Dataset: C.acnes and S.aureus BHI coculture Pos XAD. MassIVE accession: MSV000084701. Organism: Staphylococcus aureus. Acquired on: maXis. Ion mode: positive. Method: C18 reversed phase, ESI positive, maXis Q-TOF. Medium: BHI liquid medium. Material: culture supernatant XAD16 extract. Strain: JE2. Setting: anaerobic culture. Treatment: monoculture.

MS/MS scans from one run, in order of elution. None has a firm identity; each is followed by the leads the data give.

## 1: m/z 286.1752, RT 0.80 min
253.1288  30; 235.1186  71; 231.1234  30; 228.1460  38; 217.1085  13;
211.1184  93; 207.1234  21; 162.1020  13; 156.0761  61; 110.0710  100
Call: Fragments with one fitting formula: 156.0761 C6H10N3O2+.

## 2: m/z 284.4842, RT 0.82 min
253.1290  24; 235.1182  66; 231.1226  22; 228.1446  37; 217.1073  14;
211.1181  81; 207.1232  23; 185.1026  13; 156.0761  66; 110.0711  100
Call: No confident match or formula.

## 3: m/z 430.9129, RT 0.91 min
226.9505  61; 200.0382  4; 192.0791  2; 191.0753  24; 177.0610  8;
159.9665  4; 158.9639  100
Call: Likely salt cluster ion: C6O6F9Na4+. Estimated probability 0.95.

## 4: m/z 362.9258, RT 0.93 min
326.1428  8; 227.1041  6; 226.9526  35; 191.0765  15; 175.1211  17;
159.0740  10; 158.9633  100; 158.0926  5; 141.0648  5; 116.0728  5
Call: Likely salt cluster ion: C5HO6F6Na4+. Estimated probability 0.96.

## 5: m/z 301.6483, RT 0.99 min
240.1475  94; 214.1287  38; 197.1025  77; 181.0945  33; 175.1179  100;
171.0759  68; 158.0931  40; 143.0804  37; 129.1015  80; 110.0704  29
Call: Not annotated.

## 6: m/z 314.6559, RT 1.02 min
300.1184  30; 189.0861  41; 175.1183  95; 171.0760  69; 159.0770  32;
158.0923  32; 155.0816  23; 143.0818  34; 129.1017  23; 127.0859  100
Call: Not annotated.

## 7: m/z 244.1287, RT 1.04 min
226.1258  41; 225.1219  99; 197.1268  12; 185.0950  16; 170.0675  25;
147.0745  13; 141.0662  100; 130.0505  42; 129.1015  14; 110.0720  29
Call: Ion formula probably C10H18N3O4+.

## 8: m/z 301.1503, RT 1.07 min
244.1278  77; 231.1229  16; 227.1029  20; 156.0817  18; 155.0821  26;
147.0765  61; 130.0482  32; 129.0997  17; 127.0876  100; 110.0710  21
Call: Assigned ions: 244.1278 C10H18N3O4+, 147.0765 C5H11N2O3+. C12H21N4O5+; most likely C12H20N4O5 as [M+H]+. No structure assigned. Estimated probability 0.93.
Possible structures for C12H20N4O5 [M+H]+ (probability): 0.49 Gly-Pro-Gln, NCC(=O)N1CCCC1C(=O)NC(CCC(N)=O)C(=O)O | 0.51 other

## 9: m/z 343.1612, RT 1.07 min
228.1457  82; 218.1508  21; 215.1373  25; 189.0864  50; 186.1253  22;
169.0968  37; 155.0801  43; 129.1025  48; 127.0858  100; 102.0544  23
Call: Fragments with one fitting formula: 129.1025 C6H13N2O+, 102.0544 C4H8NO2+.

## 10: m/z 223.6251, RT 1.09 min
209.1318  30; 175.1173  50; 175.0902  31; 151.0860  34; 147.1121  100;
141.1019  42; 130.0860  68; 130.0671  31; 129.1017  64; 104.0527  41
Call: Not annotated.

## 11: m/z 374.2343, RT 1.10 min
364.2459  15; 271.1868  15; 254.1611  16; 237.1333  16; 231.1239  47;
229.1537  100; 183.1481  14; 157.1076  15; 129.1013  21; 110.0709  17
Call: Fragments with one fitting formula: 157.1076 C6H13N4O+, 110.0709 C5H8N3+. Commonly read as 110.0709 (histidine immonium), though other structures fit.

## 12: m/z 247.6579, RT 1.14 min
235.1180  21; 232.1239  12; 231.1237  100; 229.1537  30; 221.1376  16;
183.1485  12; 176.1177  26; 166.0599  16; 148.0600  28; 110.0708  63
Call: Unassigned.

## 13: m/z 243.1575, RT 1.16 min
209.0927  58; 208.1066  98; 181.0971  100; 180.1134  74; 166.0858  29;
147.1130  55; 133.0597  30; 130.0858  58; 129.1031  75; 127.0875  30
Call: Unassigned.

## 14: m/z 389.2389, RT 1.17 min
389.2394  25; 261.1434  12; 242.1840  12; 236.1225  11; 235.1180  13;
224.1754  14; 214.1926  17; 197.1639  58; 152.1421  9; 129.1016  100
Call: [M+H]+ of C17H32N4O6; a weak lead is Lys-Ile-Glu, CCC(C)C(NC(=O)C(N)CCCCN)C(=O)NC(CCC(=O)O)C(=O)O or something close to it. Estimated probability 0.50.
Possible structures for C17H32N4O6 [M+H]+ (probability): 0.08 Lys-Leu-Glu, CC(C)CC(NC(=O)C(N)CCCCN)C(=O)NC(CCC(=O)O)C(=O)O | 0.06 Lys-Ile-Glu, CCC(C)C(NC(=O)C(N)CCCCN)C(=O)NC(CCC(=O)O)C(=O)O | 0.86 other

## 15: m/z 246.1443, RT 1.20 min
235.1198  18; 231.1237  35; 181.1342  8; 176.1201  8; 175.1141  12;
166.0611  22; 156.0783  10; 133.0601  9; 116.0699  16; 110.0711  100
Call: C10H20N3O4+; most likely C10H19N3O4 as [M+H]+. No structure assigned. This scan alone may not settle the call. Estimated probability 0.86.

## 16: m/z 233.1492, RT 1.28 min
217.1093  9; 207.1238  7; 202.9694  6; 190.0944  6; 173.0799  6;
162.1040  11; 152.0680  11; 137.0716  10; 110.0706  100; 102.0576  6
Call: Fragments with one fitting formula: 110.0706 C5H8N3+. Commonly read as 110.0706 (histidine immonium), though other structures fit.

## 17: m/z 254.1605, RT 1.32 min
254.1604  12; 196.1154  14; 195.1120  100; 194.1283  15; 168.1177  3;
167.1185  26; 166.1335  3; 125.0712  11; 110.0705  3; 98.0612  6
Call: Main product ions: 195.1120 C10H15N2O2+, 194.1283 C10H16N3O+, 167.1185 C9H15N2O+, 125.0712 C6H9N2O+. [M+H]+ of C11H19N5O2; a weak lead is Verpacamide A, NC(N)=NCCCC1NC(=O)C2CCCN2C1=O or something close to it. Estimated probability 0.59.
Possible structures for C11H19N5O2 [M+H]+ (probability): 0.59 Verpacamide A, NC(N)=NCCCC1NC(=O)C2CCCN2C1=O | 0.41 other

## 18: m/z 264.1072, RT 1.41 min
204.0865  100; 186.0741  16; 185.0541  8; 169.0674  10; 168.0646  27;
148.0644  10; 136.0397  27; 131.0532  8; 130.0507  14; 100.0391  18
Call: Precursor loses C2H4O2 to 204.0865. C10H18NO7+; most likely C10H17NO7 as [M+H]+. No structure assigned. This scan alone may not settle the call. Estimated probability 0.81.

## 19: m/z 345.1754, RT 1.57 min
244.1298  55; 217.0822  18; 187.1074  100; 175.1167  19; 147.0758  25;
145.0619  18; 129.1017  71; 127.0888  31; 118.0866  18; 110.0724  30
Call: C14H25N4O6+; most likely C14H24N4O6 as [M+H]+. No structure assigned. This scan alone may not settle the call. Estimated probability 0.74.

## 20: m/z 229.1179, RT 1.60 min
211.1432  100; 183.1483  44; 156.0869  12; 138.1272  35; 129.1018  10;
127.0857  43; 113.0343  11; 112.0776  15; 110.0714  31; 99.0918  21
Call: Ion formula C10H17N2O4+; adduct and structure open. This ion alone may not settle the call. Much of the strong signal is not assigned to this ion.

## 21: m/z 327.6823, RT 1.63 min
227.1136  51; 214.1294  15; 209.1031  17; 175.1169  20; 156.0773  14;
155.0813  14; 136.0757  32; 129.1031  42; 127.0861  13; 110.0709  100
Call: Fragments with one fitting formula: 110.0709 C5H8N3+. Commonly read as 110.0709 (histidine immonium), though other structures fit.

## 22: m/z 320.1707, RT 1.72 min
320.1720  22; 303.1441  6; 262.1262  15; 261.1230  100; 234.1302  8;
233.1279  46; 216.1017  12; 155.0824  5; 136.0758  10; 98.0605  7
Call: [M+H]+ of C15H21N5O3; a weak lead is N=C(N)NCCCC1NC(=O)C(Cc2ccc(O)cc2)NC1=O or something close to it. Estimated probability 0.67.
Possible structures for C15H21N5O3 [M+H]+ (probability): 0.67 N=C(N)NCCCC1NC(=O)C(Cc2ccc(O)cc2)NC1=O | 0.33 other

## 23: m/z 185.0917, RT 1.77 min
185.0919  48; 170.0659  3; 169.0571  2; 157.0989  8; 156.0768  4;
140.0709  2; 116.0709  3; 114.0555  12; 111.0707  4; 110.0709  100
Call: Ion formula C8H13N2O3+; adduct and structure open. This scan alone may not settle the call. Much of the strong signal is not assigned to this ion.

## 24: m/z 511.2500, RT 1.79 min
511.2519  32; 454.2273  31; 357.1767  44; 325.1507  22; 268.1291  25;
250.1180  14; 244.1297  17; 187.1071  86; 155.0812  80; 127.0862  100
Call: Main product ions: 357.1767 C15H25N4O6+, 187.1071 C8H15N2O3+, 155.0812 C7H11N2O2+, 127.0862 C6H11N2O+. [M+H]+ of C22H34N6O8; a weak lead is CC(NC(=O)C1CCCN1C(=O)CNC(=O)C1CC(O)CN1C(=O)C1CCCN1C(=O)CN)C(=O)O or something close to it. Estimated probability 0.57.
Possible structures for C22H34N6O8 [M+H]+ (probability): 0.57 CC(NC(=O)C1CCCN1C(=O)CNC(=O)C1CC(O)CN1C(=O)C1CCCN1C(=O)CN)C(=O)O | 0.43 other

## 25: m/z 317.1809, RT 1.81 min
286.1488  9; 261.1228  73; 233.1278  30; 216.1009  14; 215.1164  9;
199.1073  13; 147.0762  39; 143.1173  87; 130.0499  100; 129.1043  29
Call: Fragment formulas: 199.1073 C9H15N2O3+, 147.0762 C5H11N2O3+, 143.1173 C7H15N2O+, 130.0499 C5H8NO3+. C13H25N4O5+; most likely C13H24N4O5 as [M+H]+. No structure assigned. Estimated probability 0.75.

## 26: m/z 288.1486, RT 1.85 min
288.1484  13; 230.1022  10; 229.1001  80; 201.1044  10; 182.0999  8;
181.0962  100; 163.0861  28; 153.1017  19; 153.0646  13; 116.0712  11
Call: C11H22N5O2S+; most likely C11H21N5O2S as [M+H]+. No structure assigned. Estimated probability 0.90.
Possible structures for C11H21N5O2S [M+H]+ (probability): 0.20 CSCCC1NC(=O)C(CCCNC(=N)N)NC1=O (in silico) | 0.80 other

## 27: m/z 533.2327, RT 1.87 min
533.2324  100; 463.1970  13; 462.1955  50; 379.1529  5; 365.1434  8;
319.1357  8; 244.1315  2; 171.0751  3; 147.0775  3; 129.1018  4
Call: [M+Na]+ of C22H34N6O8; a weak lead is CC(NC(=O)C1CCCN1C(=O)CNC(=O)C1CC(O)CN1C(=O)C1CCCN1C(=O)CN)C(=O)O or something close to it. This scan alone may not settle the call. Estimated probability 0.69.
Possible structures for C22H34N6O8 [M+Na]+ (probability): 0.69 CC(NC(=O)C1CCCN1C(=O)CNC(=O)C1CC(O)CN1C(=O)C1CCCN1C(=O)CN)C(=O)O | 0.31 other

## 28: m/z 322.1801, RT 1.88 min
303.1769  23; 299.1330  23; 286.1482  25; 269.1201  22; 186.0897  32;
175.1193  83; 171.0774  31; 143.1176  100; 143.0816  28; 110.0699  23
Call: No confident match or formula.

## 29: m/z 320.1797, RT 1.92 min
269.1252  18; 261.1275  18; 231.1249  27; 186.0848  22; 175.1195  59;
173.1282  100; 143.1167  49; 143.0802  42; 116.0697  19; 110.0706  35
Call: Ion formula probably C13H26N3O6+. The call may need more than this one scan. Estimated probability 0.50.

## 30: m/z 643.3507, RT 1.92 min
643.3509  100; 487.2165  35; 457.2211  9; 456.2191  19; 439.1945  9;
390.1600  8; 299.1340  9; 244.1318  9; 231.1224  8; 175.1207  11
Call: Ion formula probably C26H47N10O9+. Estimated probability 0.77.

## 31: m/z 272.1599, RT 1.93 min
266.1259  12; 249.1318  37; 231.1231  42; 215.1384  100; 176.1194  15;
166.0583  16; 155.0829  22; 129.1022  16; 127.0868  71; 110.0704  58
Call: C12H22N3O4+; most likely C12H21N3O4 as [M+H]+. No structure assigned. Estimated probability 0.85.
Possible structures for C12H21N3O4 [M+H]+ (probability): 0.29 Gly-Pro-Val, CC(C)C(NC(=O)C1CCCN1C(=O)CN)C(=O)O | 0.71 other

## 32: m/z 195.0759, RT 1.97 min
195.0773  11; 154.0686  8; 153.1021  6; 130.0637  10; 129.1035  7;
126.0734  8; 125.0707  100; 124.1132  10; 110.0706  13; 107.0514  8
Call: C9H11N2O3+; most likely C9H10N2O3 as [M+H]+. No structure assigned. This scan alone may not settle the call. Estimated probability 0.78.

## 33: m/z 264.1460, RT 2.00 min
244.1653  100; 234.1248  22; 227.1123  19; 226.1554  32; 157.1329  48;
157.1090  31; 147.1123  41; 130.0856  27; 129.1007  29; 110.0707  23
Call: Fragments with one fitting formula: 147.1123 C6H15N2O2+, 110.0707 C5H8N3+. Commonly read as 110.0707 (histidine immonium), though other structures fit.

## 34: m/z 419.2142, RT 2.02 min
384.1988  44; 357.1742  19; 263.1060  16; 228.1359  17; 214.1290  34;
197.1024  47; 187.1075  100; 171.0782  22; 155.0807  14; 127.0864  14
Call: Not annotated.
